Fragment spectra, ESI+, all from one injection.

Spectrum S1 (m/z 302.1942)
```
62.0605 (7) C2H8NO+
72.0810 (12) C4H10N+
81.0701 (6) C6H9+
84.0810 (3)
86.0965 (24) C5H12N+
102.0914 (100) C5H12NO+
123.1169 (27) C9H15+ (C6H13NO5 lost)
128.1071 (4)
185.1649 (16)
213.1600 (5)
302.1957 (57) precursor
```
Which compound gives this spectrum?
Likely formula C15H27NO5 ([M+H]+, ion C15H28NO5+). Confidence 0.71. Retention time: 46 s.
Possible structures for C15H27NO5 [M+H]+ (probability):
CC1(C)CC(OC(=O)CCC(=O)O)CC(C)(C)N1CCO, p=18%
CCON1C(C)(C)CC(OC(=O)CCC(=O)O)CC1(C)C, p=5%
other, p=77%

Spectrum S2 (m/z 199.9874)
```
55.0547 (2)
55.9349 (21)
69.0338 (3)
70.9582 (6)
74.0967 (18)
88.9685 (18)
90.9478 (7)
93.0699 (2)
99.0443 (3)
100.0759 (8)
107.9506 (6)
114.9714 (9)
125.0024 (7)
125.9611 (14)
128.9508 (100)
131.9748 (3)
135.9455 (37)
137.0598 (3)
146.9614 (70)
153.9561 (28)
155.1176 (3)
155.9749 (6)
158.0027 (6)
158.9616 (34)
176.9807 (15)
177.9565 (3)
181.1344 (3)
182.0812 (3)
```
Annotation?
Reads as inorganic or metal-containing ion. Confidence 0.80. Retention time: 44 s.

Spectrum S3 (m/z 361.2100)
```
57.9673 (5)
66.9569 (5)
72.0815 (36) C4H10N+
76.9568 (6)
80.0540 (6)
81.0703 (6) C6H9+
86.0965 (100) C5H12N+
100.1132 (8)
102.0913 (59) C5H12NO+
116.0546 (6)
123.1165 (10) C9H15+
143.1186 (8) C7H15N2O+
173.1297 (10)
185.1660 (28) C10H21N2O+ (C5H8N2O5 lost)
187.1457 (8)
189.1249 (6)
204.0918 (6)
213.1607 (9) C11H21N2O2+ (C4H8N2O4 lost)
220.0815 (8) C8H14NO6+ (C7H15N3 lost)
232.9305 (10)
260.1143 (32) C11H18NO6+ (C4H11N3 lost)
262.1301 (10) C11H20NO6+ (C4H9N3 lost)
361.2087 (12) precursor
```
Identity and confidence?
Tentative composition C15H29N4O6+. A better scan would help confirm this. Confidence 0.54. Retention time: 43 s.

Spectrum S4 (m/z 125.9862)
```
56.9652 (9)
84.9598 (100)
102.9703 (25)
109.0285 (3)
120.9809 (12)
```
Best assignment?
Reads as calcium adduct ion (CaC3H4NO2+). Confidence 0.65. Retention time: 46 s.

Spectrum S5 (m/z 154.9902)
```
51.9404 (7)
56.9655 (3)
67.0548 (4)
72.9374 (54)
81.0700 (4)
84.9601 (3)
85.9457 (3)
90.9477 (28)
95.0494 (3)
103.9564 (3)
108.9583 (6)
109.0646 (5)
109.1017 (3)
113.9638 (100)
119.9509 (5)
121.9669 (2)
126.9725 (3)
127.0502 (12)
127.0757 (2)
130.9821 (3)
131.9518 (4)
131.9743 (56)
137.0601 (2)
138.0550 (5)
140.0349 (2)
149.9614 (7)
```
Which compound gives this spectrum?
Reads as inorganic or metal-containing ion. Confidence 0.80. Retention time: 43 s.

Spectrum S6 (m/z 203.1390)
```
55.0548 (18) C4H7+ (C5H12N2O3 lost)
60.0448 (18) C2H6NO+ (C7H13NO2 lost)
62.0605 (9) C2H8NO+ (C7H11NO2 lost)
69.0339 (21) C4H5O+ (C5H14N2O2 lost)
72.0811 (74) C4H10N+ (C5H9NO3 lost)
81.0700 (7) C6H9+ (C3H10N2O3 lost)
83.0494 (41) C5H7O+ (C4H12N2O2 lost)
84.9598 (21)
86.0965 (76) C5H12N+ (C4H7NO3 lost)
91.1004 (6)
97.0644 (8) C6H9O+ (C3H10N2O2 lost)
101.0599 (6) C5H9O2+ (C4H10N2O lost)
102.0911 (8) C5H12NO+ (C4H7NO2 lost)
111.0442 (77) C6H7O2+ (C3H12N2O lost)
114.0545 (6) C5H8NO2+ (C4H11NO lost)
125.0234 (6)
125.0599 (12) C7H9O2+ (C2H10N2O lost)
126.0553 (7) C6H8NO2+ (C3H11NO lost)
129.0547 (7) C6H9O3+ (C3H10N2 lost)
132.1021 (100) C6H14NO2+ (C3H5NO lost)
139.0389 (9)
139.9823 (9)
142.0859 (10) C7H12NO2+ (C2H7NO lost)
143.1178 (26) C7H15N2O+ (C2H4O2 lost)
155.1065 (6)
161.0973 (6)
171.0302 (6)
177.0637 (6)
```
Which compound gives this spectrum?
Likely formula C9H18N2O3 ([M+H]+, ion C9H19N2O3+). Likely class: Carboxylic acids and derivatives. Confidence 0.80. Retention time: 47 s.

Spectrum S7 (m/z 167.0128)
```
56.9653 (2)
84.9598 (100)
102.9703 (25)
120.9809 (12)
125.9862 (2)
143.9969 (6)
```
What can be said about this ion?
Reads as inorganic or metal-containing ion. Confidence 0.80. Retention time: 45 s.

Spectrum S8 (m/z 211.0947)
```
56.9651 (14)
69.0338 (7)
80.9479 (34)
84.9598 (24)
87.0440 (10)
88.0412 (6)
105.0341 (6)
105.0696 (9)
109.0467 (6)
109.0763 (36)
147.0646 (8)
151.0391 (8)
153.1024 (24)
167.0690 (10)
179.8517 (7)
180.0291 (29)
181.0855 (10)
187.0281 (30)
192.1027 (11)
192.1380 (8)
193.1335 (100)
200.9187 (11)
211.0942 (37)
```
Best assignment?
Fragments with one fitting formula: 109.0763 C6H9N2+, 105.0696 C8H9+, 87.0440 C4H7O2+, 69.0338 C4H5O+. Retention time: 45 s.

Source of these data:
Source given for the study: environmental samples
Mass spectrometer: Q Exactive
Preparation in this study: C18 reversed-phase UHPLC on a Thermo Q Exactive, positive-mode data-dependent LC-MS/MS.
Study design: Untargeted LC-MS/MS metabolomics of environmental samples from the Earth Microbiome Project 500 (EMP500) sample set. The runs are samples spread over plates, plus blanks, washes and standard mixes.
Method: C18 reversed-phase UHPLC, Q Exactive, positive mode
Dataset: EMP 500 Metabolomics
MassIVE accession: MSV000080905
